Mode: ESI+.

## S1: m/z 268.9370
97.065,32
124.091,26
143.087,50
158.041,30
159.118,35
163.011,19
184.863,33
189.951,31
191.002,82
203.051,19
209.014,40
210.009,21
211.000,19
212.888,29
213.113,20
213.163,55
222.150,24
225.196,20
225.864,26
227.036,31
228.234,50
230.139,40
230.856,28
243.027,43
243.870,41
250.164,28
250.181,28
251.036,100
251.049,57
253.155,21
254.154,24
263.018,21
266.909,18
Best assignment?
No confident formula. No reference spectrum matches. Retention 355 s.

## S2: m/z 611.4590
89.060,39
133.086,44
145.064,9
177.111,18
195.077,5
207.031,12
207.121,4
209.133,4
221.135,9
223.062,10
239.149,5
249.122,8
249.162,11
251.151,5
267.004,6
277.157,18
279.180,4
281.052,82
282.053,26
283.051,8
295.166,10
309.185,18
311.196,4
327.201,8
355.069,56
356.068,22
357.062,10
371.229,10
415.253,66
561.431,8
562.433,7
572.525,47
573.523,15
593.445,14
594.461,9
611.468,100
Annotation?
No confident formula. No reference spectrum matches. Retention 357 s.

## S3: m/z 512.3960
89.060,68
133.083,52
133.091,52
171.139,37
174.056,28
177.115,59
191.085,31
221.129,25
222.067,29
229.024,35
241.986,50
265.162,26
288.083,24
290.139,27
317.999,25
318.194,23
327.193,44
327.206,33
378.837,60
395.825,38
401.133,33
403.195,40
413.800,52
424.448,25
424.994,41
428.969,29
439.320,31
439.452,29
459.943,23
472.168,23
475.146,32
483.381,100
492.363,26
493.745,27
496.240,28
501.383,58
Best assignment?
Ion formula probably C29H54NO6+. A better scan would help confirm this. Some main peaks are unassigned, so the spectrum may be mixed. Retention 347 s.

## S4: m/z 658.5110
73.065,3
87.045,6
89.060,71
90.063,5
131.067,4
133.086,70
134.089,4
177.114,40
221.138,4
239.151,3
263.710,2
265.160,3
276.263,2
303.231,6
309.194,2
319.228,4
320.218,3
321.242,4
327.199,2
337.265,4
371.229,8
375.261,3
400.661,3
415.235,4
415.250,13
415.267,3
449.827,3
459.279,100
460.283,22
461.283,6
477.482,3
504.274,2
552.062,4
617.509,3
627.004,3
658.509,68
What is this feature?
Likely formula C33H68O11 ([M+NH4]+, ion C33H72NO11+). Class: Organooxygen compounds. Retention 356 s.
Candidates for C33H68O11 [M+NH4]+, with the chance of each: 13% CCCCCCCCCCCC(C)OCCOCCOCCOCCOCCOCCOCCOCCOCCOCCO | 11% C13-Alcohol-10-ethoxylate, CCCCCCCCCCCCCOCCOCCOCCOCCOCCOCCOCCOCCOCCOCCO | 76% none of these
Annotated peaks: 87.045 = C4H7O2+ | 89.060 = C4H9O2+ | 133.086 = C6H13O3+ | 221.138 = C10H21O5+ | 371.229 = C16H35O9+ | 459.279 = C20H43O11+ (C13H29N lost) | 658.509 = C33H72NO11+ (precursor)

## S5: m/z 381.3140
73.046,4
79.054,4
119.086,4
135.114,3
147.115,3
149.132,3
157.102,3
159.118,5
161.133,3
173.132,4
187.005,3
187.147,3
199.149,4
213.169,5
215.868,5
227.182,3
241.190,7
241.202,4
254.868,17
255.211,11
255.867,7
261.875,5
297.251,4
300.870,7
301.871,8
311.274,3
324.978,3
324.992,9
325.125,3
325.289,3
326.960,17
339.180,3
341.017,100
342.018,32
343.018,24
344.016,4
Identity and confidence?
Likely siloxane background ion. Retention 351 s.

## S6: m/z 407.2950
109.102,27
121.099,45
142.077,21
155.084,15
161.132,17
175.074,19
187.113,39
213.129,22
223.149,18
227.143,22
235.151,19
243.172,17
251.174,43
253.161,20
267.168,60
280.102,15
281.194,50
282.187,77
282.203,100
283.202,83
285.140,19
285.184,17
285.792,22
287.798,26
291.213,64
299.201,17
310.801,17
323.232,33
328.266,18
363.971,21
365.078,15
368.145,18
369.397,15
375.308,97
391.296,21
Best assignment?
No confident formula. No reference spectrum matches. Retention 352 s.

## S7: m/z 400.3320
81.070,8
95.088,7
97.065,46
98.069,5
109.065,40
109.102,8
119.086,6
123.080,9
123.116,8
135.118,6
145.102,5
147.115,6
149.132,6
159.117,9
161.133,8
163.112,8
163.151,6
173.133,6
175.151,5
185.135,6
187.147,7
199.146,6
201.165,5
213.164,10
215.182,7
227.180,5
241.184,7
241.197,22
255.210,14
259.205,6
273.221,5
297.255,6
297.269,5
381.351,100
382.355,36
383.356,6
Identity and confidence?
No confident formula. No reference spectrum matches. Retention 351 s.

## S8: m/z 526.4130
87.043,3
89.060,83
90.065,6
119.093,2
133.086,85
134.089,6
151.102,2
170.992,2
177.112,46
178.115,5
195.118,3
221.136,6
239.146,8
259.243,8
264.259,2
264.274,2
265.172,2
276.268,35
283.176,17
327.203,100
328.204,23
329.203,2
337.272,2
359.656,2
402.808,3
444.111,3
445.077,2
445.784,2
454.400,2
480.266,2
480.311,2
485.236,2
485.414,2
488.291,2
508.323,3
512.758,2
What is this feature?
No confident formula. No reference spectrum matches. Retention 359 s.

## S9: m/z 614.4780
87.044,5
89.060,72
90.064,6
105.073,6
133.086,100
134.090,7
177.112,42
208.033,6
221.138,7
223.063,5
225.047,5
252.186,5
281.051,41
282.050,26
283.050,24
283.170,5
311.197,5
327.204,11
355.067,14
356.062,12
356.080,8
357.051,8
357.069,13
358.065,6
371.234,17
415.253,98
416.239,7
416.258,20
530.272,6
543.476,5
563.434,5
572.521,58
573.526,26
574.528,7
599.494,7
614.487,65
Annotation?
No confident formula. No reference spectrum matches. Retention 357 s.

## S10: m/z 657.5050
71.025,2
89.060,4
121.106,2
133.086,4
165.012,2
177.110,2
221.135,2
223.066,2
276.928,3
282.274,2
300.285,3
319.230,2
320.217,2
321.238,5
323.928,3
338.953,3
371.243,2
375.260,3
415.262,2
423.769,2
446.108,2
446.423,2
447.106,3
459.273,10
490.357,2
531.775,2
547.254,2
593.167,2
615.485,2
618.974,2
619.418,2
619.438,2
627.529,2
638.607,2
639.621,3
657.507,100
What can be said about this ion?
No confident formula. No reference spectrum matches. Retention 354 s.

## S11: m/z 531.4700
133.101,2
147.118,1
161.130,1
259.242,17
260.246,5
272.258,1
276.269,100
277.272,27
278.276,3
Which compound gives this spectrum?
Formula candidates: C37H59N2+ 0.34. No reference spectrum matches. Retention 359 s.

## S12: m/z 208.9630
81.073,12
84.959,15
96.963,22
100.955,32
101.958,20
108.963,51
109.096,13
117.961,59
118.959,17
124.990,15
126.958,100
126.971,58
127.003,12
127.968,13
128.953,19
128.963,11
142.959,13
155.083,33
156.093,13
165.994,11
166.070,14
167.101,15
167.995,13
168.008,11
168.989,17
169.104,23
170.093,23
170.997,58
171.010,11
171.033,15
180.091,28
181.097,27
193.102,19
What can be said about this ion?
No confident formula. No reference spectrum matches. Retention 349 s.

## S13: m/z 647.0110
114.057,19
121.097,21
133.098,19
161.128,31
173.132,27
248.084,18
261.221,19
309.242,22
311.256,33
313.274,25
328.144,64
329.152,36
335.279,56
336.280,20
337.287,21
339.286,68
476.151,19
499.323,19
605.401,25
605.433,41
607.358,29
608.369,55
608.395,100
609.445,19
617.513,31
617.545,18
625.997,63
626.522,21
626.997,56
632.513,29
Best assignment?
No confident formula. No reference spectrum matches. Retention 358 s.

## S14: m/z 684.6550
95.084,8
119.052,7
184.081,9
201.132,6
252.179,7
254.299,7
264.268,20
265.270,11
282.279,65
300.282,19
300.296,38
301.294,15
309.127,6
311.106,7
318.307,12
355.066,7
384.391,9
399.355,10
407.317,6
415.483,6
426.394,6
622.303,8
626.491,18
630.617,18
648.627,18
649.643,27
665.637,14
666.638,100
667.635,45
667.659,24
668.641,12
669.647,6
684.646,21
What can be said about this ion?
Ion formula probably C42H86NO5+. This spectrum alone may not be enough to confirm it. Retention 352 s.

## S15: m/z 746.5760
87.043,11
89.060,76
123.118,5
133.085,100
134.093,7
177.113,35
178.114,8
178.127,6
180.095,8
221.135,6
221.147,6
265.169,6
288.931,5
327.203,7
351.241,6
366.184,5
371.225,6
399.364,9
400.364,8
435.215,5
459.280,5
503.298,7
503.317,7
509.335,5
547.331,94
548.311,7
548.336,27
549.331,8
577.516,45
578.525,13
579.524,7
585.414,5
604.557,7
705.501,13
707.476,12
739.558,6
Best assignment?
No confident formula. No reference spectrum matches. Retention 354 s.

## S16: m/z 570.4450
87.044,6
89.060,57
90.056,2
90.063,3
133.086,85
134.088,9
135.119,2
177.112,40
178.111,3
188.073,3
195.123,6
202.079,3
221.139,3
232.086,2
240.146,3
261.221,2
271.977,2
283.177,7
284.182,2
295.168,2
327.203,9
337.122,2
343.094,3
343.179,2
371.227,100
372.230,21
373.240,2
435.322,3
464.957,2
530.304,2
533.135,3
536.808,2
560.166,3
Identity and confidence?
No confident formula. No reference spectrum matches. Retention 358 s.

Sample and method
Instrument: Xevo TQ MS
Run type: blank
Study: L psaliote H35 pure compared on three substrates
Tags: Hyperparasite fungi
Accession: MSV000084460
